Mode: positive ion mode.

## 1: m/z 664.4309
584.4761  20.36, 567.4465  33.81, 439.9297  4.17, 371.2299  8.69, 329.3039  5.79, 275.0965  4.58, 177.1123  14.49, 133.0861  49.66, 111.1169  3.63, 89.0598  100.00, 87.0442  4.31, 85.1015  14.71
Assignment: Tentatively CCCCCCCCCCCCCCOCCOCCOCCOCCOCCOCCOCCOCCOS(=O)(=O)O or a related isomer (C30H62O12S, [M+NH4]+). Class: Organic sulfuric acids and derivatives. (p = 0.52). Retention 774 s.
Chance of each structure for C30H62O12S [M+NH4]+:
0.40 CCCCCCCCCCCCCCOCCOCCOCCOCCOCCOCCOCCOCCOS(=O)(=O)O
0.60 something else
Peaks:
567.4465 = C30H63O9+ loss of H3NO3S
177.1123 = C8H17O4+
133.0861 = C6H13O3+
89.0598 = C4H9O2+
87.0442 = C4H7O2+
85.1015 = C6H13+

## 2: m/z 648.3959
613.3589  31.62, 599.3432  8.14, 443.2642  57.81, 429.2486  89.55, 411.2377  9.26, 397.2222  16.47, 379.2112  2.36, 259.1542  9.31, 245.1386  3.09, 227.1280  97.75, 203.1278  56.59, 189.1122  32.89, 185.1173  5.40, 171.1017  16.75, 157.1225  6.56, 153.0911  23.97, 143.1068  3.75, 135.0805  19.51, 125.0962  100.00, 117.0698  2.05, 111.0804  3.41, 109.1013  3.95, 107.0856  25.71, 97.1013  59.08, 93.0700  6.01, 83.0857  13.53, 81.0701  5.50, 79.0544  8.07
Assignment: Likely formula C32H54O12 ([M+NH4]+, ion C32H58NO12+). (p = 0.88). Retention 633 s.
Peaks:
613.3589 = C32H53O11+ loss of H2O + NH3
599.3432 = C31H51O11+ loss of CH7NO
443.2642 = C23H39O8+
429.2486 = C22H37O8+
411.2377 = C22H35O7+
397.2222 = C21H33O7+
259.1542 = C13H23O5+
227.1280 = C12H19O4+
203.1278 = C10H19O4+
189.1122 = C9H17O4+
185.1173 = C10H17O3+
171.1017 = C9H15O3+
157.1225 = C9H17O2+
153.0911 = C9H13O2+
135.0805 = C9H11O+
125.0962 = C8H13O+
107.0856 = C8H11+
97.1013 = C7H13+
93.0700 = C7H9+
83.0857 = C6H11+
81.0701 = C6H9+
79.0544 = C6H7+

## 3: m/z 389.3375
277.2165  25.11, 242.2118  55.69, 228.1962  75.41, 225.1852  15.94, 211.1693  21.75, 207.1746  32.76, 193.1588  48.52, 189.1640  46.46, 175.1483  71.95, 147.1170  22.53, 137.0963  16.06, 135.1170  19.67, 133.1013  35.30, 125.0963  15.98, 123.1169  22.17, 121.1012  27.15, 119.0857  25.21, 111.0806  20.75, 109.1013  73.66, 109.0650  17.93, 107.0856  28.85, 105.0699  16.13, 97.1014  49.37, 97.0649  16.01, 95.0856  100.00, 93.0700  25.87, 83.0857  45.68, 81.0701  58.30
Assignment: Ranked ion formulas (unconfirmed): C21H45N2O4+ (score 0.61, explains 96%). Assuming C21H45N2O4+: fragments: 242.2118 C14H28NO2+, 228.1962 C13H26NO2+, 211.1693 C13H23O2+, 207.1746 C14H23O+, 193.1588 C13H21O+, 189.1640 C14H21+, 175.1483 C13H19+, 147.1170 C11H15+, 137.0963 C9H13O+, 135.1170 C10H15+, 133.1013 C10H13+, 125.0963 C8H13O+, 123.1169 C9H15+, 121.1012 C9H13+, 119.0857 C9H11+, 111.0806 C7H11O+, 109.1013 C8H13+, 109.0650 C7H9O+, 107.0856 C8H11+, 105.0699 C8H9+, 97.1014 C7H13+, 97.0649 C6H9O+, 95.0856 C7H11+, 93.0700 C7H9+, 83.0857 C6H11+, 81.0701 C6H9+. Retention 624 s.

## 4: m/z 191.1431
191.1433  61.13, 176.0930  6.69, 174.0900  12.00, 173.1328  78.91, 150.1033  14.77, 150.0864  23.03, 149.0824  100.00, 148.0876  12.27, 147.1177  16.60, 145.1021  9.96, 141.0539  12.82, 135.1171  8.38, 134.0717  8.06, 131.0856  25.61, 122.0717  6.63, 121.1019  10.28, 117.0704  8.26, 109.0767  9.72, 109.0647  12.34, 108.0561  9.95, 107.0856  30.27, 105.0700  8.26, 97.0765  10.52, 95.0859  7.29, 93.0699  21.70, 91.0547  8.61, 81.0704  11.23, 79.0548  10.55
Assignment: Composition C13H19O+; not identified further. (p = 0.98). Retention 684 s.
Peaks:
191.1433 = C13H19O+ precursor
173.1328 = C13H17+ loss of H2O
150.1033 = C10H14O+•
148.0876 = C10H12O+•
147.1177 = C11H15+ loss of C2H4O
145.1021 = C11H13+ loss of C2H6O
135.1171 = C10H15+ loss of C3H4O
131.0856 = C10H11+ loss of C3H8O
121.1019 = C9H13+ loss of C4H6O
117.0704 = C9H9+ loss of C4H10O
109.0647 = C7H9O+ loss of C6H10
107.0856 = C8H11+ loss of C5H8O
105.0700 = C8H9+ loss of C5H10O
95.0859 = C7H11+ loss of C6H8O
93.0699 = C7H9+ loss of C6H10O
91.0547 = C7H7+ loss of C6H12O
81.0704 = C6H9+ loss of C7H10O
79.0548 = C6H7+ loss of C7H12O

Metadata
Source given for the study: environmental samples
Acquired on: Q Exactive
Study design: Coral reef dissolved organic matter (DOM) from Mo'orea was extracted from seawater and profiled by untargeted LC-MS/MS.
Method: Q Exactive LC-MS/MS, PPL extract
Material: seawater DOM (PPL extract)
Setting: coral reef, Mo'orea
Project: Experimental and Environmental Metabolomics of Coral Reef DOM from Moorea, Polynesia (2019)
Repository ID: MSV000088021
